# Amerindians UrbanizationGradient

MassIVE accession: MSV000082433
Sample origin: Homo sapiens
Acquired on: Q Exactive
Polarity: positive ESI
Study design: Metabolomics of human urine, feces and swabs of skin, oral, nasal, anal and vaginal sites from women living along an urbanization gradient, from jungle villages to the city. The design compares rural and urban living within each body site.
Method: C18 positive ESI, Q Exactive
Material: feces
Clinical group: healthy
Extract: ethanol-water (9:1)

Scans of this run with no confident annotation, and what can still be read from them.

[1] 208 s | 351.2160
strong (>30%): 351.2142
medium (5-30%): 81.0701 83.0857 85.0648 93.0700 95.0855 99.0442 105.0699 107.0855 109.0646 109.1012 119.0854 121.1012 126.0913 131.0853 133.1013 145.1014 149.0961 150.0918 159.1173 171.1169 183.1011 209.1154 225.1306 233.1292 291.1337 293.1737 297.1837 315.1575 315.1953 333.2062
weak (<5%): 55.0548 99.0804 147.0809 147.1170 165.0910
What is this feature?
Ion C20H31O5+, likely [M+H]+ of C20H30O5; structure open. (p = 0.85).
Peaks:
55.0548 = C4H7+
81.0701 = C6H9+
83.0857 = C6H11+
85.0648 = C5H9O+
93.0700 = C7H9+
95.0855 = C7H11+
99.0442 = C5H7O2+
99.0804 = C6H11O+
105.0699 = C8H9+
107.0855 = C8H11+
109.0646 = C7H9O+
109.1012 = C8H13+
119.0854 = C9H11+
131.0853 = C10H11+
133.1013 = C10H13+
145.1014 = C11H13+
147.0809 = C10H11O+
147.1170 = C11H15+
149.0961 = C10H13O+
159.1173 = C12H15+
165.0910 = C10H13O2+
171.1169 = C13H15+
183.1011 = C10H15O3+
293.1737 = C17H25O4+ (C3H6O lost)
297.1837 = C20H25O2+ (3 H2O lost)
315.1953 = C20H27O3+ (2 H2O lost)
333.2062 = C20H29O4+ (H2O lost)
351.2142 = C20H31O5+ precursor
Structure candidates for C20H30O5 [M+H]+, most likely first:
Andrographolide, C=C1CCC2C(C)(CO)C(O)CCC2(C)C1CC=C1C(=O)OCC1O, p=20%
none of these, p=80%

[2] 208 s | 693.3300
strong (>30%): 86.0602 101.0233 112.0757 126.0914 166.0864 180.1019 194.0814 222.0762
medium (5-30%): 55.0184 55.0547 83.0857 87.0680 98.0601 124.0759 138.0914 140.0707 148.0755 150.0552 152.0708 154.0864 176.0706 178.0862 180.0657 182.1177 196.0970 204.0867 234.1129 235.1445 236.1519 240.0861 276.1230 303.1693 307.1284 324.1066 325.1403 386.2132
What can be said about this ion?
Fragments with one fitting formula: 101.0233 C4H5O3+, 86.0602 C4H8NO+, 83.0857 C6H11+, 55.0547 C4H7+, 55.0184 C3H3O+.

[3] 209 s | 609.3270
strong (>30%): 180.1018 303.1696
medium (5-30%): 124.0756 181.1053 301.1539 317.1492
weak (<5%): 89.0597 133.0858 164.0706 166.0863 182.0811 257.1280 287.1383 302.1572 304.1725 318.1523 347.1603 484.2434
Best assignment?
Ion formula probably C33H45N4O7+. Class: Tetrapyrroles and derivatives. (p = 0.87).
Peaks:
124.0756 = C7H10NO+
180.1018 = C10H14NO2+
301.1539 = C17H21N2O3+
303.1696 = C17H23N2O3+
317.1492 = C17H21N2O4+

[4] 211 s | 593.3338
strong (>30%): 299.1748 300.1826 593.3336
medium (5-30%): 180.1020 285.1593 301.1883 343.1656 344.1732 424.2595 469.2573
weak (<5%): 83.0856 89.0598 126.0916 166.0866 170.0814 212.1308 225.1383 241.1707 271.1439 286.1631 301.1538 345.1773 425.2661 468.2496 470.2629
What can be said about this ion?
Ion formula probably C33H45N4O6+. (p = 0.70).
Peaks:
180.1020 = C10H14NO2+
285.1593 = C17H21N2O2+
299.1748 = C18H23N2O2+
343.1656 = C19H23N2O4+
344.1732 = C19H24N2O4+•
424.2595 = C25H34N3O3+
469.2573 = C28H37O6+
593.3336 = C33H45N4O6+ precursor
Structure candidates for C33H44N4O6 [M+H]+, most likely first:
CCC1=C(C)C(C=c2[nH]c(=Cc3[nH]c(CC4NC(=O)C(C)C4CC)c(C)c3CCC(=O)O)c(CCC(=O)O)c2C)NC1=O, p=24%
CCC=C(C)C(CC1=NC(=Cc2[nH]c(CC3NC(=O)C(C)=C3CC)c(C)c2CCC(=O)O)C(CCC(=O)O)=C1C)NC=O, p=4%
none of these, p=72%

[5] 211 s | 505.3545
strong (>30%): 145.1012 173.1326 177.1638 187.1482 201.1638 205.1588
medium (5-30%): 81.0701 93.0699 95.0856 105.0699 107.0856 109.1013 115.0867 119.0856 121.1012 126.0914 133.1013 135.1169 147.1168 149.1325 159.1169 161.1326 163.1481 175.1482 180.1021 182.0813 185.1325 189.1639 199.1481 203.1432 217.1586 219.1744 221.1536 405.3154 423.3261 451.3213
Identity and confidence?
[M+H]+ of C30H48O6; a weak lead is Arjungenin, CC1(C)CCC2(C(=O)O)CCC3(C)C(=CCC4C5(C)CC(O)C(O)C(C)(CO)C5CCC43C)C2C1O or something close to it. (p = 0.58).
Peaks:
81.0701 = C6H9+
93.0699 = C7H9+
95.0856 = C7H11+
105.0699 = C8H9+
107.0856 = C8H11+
109.1013 = C8H13+
119.0856 = C9H11+
133.1013 = C10H13+
135.1169 = C10H15+
145.1012 = C11H13+
147.1168 = C11H15+
149.1325 = C11H17+
159.1169 = C12H15+
161.1326 = C12H17+
163.1481 = C12H19+
173.1326 = C13H17+
175.1482 = C13H19+
177.1638 = C13H21+
185.1325 = C14H17+
187.1482 = C14H19+
189.1639 = C14H21+
199.1481 = C15H19+
201.1638 = C15H21+
203.1432 = C14H19O+
205.1588 = C14H21O+
217.1586 = C15H21O+
219.1744 = C15H23O+
221.1536 = C14H21O2+
405.3154 = C29H41O+
423.3261 = C29H43O2+ (CH6O4 lost)
451.3213 = C30H43O3+ (3 H2O lost)
Structure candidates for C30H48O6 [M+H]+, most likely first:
Myrianthic acid, CC1CCC2(C(=O)O)CCC3(C)C(=CCC4C5(C)CC(O)C(O)C(C)(CO)C5CCC43C)C2C1(C)O, p=15%
Arjungenin, CC1(C)CCC2(C(=O)O)CCC3(C)C(=CCC4C5(C)CC(O)C(O)C(C)(CO)C5CCC43C)C2C1O, p=10%
1,2,3,19-Tetrahydroxyurs-12-en-28-oic acid, CC1CCC2(C(=O)O)CCC3(C)C(=CCC4C5(C)C(O)C(O)C(O)C(C)(C)C5CCC43C)C2C1(C)O, p=4%
none of these, p=71%

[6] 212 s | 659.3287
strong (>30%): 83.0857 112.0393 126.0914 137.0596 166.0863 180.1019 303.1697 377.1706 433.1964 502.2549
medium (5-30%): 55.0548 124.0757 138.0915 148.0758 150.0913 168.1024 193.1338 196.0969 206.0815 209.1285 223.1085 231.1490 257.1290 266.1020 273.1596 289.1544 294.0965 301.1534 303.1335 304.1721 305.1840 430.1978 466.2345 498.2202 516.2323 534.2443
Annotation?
Fragments with one fitting formula: 112.0393 C5H6NO2+, 83.0857 C6H11+, 55.0548 C4H7+.

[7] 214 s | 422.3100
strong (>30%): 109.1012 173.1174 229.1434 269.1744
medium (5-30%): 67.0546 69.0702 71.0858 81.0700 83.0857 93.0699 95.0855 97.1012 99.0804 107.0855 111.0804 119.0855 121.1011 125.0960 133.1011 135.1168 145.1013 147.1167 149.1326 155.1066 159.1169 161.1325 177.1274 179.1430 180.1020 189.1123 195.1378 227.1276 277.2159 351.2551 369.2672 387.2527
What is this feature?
Probably MG 18:1;O3, C21H40O7, as [M+NH4]+. (p = 0.73).
Peaks:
67.0546 = C5H7+
69.0702 = C5H9+
71.0858 = C5H11+
81.0700 = C6H9+
83.0857 = C6H11+
93.0699 = C7H9+
95.0855 = C7H11+
97.1012 = C7H13+
99.0804 = C6H11O+
107.0855 = C8H11+
109.1012 = C8H13+
111.0804 = C7H11O+
119.0855 = C9H11+
125.0960 = C8H13O+
133.1011 = C10H13+
135.1168 = C10H15+
145.1013 = C11H13+
147.1167 = C11H15+
149.1326 = C11H17+
155.1066 = C9H15O2+
159.1169 = C12H15+
161.1325 = C12H17+
173.1174 = C9H17O3+
177.1274 = C12H17O+
179.1430 = C12H19O+
180.1020 = C10H14NO2+
189.1123 = C9H17O4+
195.1378 = C12H19O2+
227.1276 = C12H19O4+
229.1434 = C12H21O4+
277.2159 = C18H29O2+
351.2551 = C21H35O4+ (H9NO3 lost)

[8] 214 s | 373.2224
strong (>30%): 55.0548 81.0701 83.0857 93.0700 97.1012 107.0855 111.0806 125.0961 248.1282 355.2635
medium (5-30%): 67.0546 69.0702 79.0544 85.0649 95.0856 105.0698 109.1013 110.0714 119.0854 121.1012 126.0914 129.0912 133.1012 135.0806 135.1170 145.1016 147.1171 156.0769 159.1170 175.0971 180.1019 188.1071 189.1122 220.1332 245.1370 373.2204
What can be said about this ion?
Ion formula probably C19H33O7+. Another ion of the same compound would help confirm this. (p = 0.76).
Peaks:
55.0548 = C4H7+
67.0546 = C5H7+
69.0702 = C5H9+
79.0544 = C6H7+
81.0701 = C6H9+
83.0857 = C6H11+
85.0649 = C5H9O+
93.0700 = C7H9+
95.0856 = C7H11+
97.1012 = C7H13+
105.0698 = C8H9+
107.0855 = C8H11+
109.1013 = C8H13+
111.0806 = C7H11O+
119.0854 = C9H11+
125.0961 = C8H13O+
129.0912 = C7H13O2+
133.1012 = C10H13+
135.0806 = C9H11O+
135.1170 = C10H15+
145.1016 = C11H13+
147.1171 = C11H15+
159.1170 = C12H15+
175.0971 = C8H15O4+
189.1122 = C9H17O4+
245.1370 = C12H21O5+
373.2204 = C19H33O7+ precursor

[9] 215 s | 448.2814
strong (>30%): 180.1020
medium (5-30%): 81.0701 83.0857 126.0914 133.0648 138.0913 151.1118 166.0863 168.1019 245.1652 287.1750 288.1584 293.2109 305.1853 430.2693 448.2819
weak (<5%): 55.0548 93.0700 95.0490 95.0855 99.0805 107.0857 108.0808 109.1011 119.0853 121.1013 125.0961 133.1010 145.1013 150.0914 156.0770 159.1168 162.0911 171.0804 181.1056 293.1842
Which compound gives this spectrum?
Ion formula probably C24H38N3O5+. Another ion of the same compound would help confirm this. (p = 0.55).
Peaks:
81.0701 = C6H9+
83.0857 = C6H11+
93.0700 = C7H9+
95.0855 = C7H11+
108.0808 = C7H10N+
126.0914 = C7H12NO+
133.0648 = C9H9O+
138.0913 = C8H12NO+
151.1118 = C10H15O+
156.0770 = C6H10N3O2+
166.0863 = C9H12NO2+
168.1019 = C9H14NO2+
180.1020 = C10H14NO2+
245.1652 = C15H21N2O+
287.1750 = C17H23N2O2+
288.1584 = C17H22NO3+
293.2109 = C18H29O3+
305.1853 = C17H25N2O3+
430.2693 = C24H36N3O4+ (H2O lost)
448.2819 = C24H38N3O5+ precursor

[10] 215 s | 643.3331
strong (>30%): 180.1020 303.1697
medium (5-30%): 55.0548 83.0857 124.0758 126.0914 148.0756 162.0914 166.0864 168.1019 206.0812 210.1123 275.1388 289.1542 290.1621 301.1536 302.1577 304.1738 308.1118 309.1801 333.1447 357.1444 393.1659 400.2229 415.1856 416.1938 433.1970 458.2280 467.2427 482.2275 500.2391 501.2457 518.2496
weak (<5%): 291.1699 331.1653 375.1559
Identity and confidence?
Ion formula probably C28H47N6O11+. This spectrum alone may not be enough to confirm it. (p = 0.59).
Peaks:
55.0548 = C4H7+
83.0857 = C6H11+
124.0758 = C7H10NO+
126.0914 = C7H12NO+
148.0756 = C9H10NO+
162.0914 = C10H12NO+
166.0864 = C9H12NO2+
168.1019 = C9H14NO2+
180.1020 = C10H14NO2+
206.0812 = C11H12NO3+
210.1123 = C11H16NO3+
275.1388 = C15H19N2O3+
289.1542 = C16H21N2O3+
290.1621 = C14H20N5O2+
291.1699 = C16H23N2O3+
302.1577 = C9H24N3O8+
303.1697 = C17H23N2O3+
309.1801 = C16H25N2O4+
375.1559 = C19H23N2O6+
393.1659 = C19H25N2O7+
400.2229 = C22H30N3O4+
433.1970 = C22H29N2O7+
500.2391 = C26H34N3O7+
501.2457 = C23H37N2O10+
518.2496 = C26H36N3O8+

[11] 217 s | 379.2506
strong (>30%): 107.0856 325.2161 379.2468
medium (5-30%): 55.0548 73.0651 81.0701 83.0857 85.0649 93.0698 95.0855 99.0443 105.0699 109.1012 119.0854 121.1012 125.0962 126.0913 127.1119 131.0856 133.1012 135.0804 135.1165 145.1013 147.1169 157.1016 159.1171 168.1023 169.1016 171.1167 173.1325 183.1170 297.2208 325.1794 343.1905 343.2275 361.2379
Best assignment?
Ion C22H35O5+, likely [M+H]+ of C22H34O5; structure open. (p = 0.79).
Peaks:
55.0548 = C4H7+
73.0651 = C4H9O+
81.0701 = C6H9+
83.0857 = C6H11+
85.0649 = C5H9O+
93.0698 = C7H9+
95.0855 = C7H11+
99.0443 = C5H7O2+
105.0699 = C8H9+
107.0856 = C8H11+
109.1012 = C8H13+
119.0854 = C9H11+
125.0962 = C8H13O+
127.1119 = C8H15O+
131.0856 = C10H11+
133.1012 = C10H13+
135.0804 = C9H11O+
135.1165 = C10H15+
145.1013 = C11H13+
147.1169 = C11H15+
157.1016 = C12H13+
159.1171 = C12H15+
169.1016 = C13H13+
171.1167 = C13H15+
173.1325 = C13H17+
183.1170 = C14H15+
297.2208 = C21H29O+ (CH6O4 lost)
325.2161 = C22H29O2+ (3 H2O lost)
343.2275 = C22H31O3+ (2 H2O lost)
361.2379 = C22H33O4+ (H2O lost)
379.2468 = C22H35O5+ precursor

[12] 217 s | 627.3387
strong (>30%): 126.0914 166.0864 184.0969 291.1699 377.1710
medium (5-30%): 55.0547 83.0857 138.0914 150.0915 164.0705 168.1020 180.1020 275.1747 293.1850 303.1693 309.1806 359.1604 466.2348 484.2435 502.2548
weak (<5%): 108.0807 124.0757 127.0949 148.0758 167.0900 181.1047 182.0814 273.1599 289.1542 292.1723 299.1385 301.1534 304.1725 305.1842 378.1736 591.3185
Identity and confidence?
Ion C33H47N4O8+, likely [M+H]+ of C33H46N4O8; structure open. Class: Tetrapyrroles and derivatives. (p = 0.81).
Peaks:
55.0547 = C4H7+
83.0857 = C6H11+
108.0807 = C7H10N+
124.0757 = C7H10NO+
126.0914 = C7H12NO+
138.0914 = C8H12NO+
150.0915 = C9H12NO+
164.0705 = C9H10NO2+
166.0864 = C9H12NO2+
168.1020 = C9H14NO2+
180.1020 = C10H14NO2+
182.0814 = C9H12NO3+
184.0969 = C9H14NO3+
275.1747 = C16H23N2O2+
291.1699 = C16H23N2O3+
293.1850 = C16H25N2O3+
301.1534 = C17H21N2O3+
303.1693 = C17H23N2O3+
309.1806 = C16H25N2O4+
359.1604 = C19H23N2O5+
377.1710 = C19H25N2O6+
484.2435 = C26H34N3O6+
502.2548 = C26H36N3O7+

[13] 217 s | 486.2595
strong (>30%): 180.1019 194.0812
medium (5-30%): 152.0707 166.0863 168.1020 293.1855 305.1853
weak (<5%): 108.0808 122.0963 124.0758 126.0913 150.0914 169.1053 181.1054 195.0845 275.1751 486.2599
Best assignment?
Ion C26H36N3O6+, likely [M+H]+ of C26H35N3O6; structure open. (p = 0.81).
Peaks:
152.0707 = C8H10NO2+
166.0863 = C9H12NO2+
168.1020 = C9H14NO2+
180.1019 = C10H14NO2+
194.0812 = C10H12NO3+
293.1855 = C16H25N2O3+
305.1853 = C17H25N2O3+
486.2599 = C26H36N3O6+ precursor
Structure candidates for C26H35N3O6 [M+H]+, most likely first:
CCC1C(=O)NC(Cc2[nH]c(Cc3[nH]c(C=O)c(C)c3CCC(=O)O)c(CCC(=O)O)c2C)C1C (in silico), p=12%
none of these, p=88%

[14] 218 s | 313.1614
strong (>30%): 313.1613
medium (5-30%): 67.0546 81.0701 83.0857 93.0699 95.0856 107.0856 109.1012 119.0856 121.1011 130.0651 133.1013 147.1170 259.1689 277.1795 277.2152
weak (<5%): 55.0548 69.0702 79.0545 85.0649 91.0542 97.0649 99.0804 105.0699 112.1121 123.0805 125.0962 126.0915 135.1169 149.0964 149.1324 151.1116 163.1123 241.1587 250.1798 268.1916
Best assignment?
Ion formula probably C14H26NaO6+. This spectrum alone may not be enough to confirm it. (p = 0.55).
Peaks:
55.0548 = C4H7+
67.0546 = C5H7+
69.0702 = C5H9+
79.0545 = C6H7+
81.0701 = C6H9+
83.0857 = C6H11+
85.0649 = C5H9O+
91.0542 = C7H7+
93.0699 = C7H9+
95.0856 = C7H11+
97.0649 = C6H9O+
99.0804 = C6H11O+
105.0699 = C8H9+
107.0856 = C8H11+
109.1012 = C8H13+
119.0856 = C9H11+
123.0805 = C8H11O+
125.0962 = C8H13O+
133.1013 = C10H13+
135.1169 = C10H15+
147.1170 = C11H15+
149.0964 = C10H13O+
149.1324 = C11H17+
151.1116 = C10H15O+
163.1123 = C11H15O+
313.1613 = C14H26NaO6+ precursor

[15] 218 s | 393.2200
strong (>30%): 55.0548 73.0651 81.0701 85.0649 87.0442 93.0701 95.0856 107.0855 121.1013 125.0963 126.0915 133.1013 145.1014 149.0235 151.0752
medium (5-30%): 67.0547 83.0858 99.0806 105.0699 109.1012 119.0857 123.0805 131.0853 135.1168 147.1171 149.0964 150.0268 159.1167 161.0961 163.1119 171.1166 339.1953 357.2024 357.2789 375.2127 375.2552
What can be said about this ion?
Tentative formulas, best first: C21H33N2O3S+ (score 0.52, explains 92%). If right, neutral C21H32N2O3S, [M+H]+. Under C21H33N2O3S+: peaks explained: 375.2127 C21H31N2O2S+, 171.1166 C13H15+, 163.1119 C11H15O+, 161.0961 C11H13O+, 159.1167 C12H15+, 151.0752 C9H11O2+, 149.0964 C10H13O+, 149.0235 C8H5O3+, 147.1171 C11H15+, 145.1014 C11H13+, 135.1168 C10H15+, 133.1013 C10H13+, 131.0853 C10H11+, 126.0915 C7H12NO+, 125.0963 C8H13O+, 123.0805 C8H11O+, 119.0857 C9H11+, 109.1012 C8H13+, 107.0855 C8H11+, 105.0699 C8H9+, 99.0806 C6H11O+, 95.0856 C7H11+, 93.0701 C7H9+, 87.0442 C4H7O2+, 85.0649 C5H9O+, 83.0858 C6H11+, 81.0701 C6H9+, 73.0651 C4H9O+, 67.0547 C5H7+, 55.0548 C4H7+.

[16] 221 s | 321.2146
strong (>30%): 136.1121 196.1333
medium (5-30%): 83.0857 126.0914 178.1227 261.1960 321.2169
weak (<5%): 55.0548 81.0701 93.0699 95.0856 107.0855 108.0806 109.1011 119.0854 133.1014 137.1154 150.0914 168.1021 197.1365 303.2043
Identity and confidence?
Ion formula probably C18H29N2O3+. (p = 0.81).
Peaks:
83.0857 = C6H11+
126.0914 = C7H12NO+
136.1121 = C9H14N+
178.1227 = C11H16NO+
196.1333 = C11H18NO2+
261.1960 = C16H25N2O+ (C2H4O2 lost)
321.2169 = C18H29N2O3+ precursor
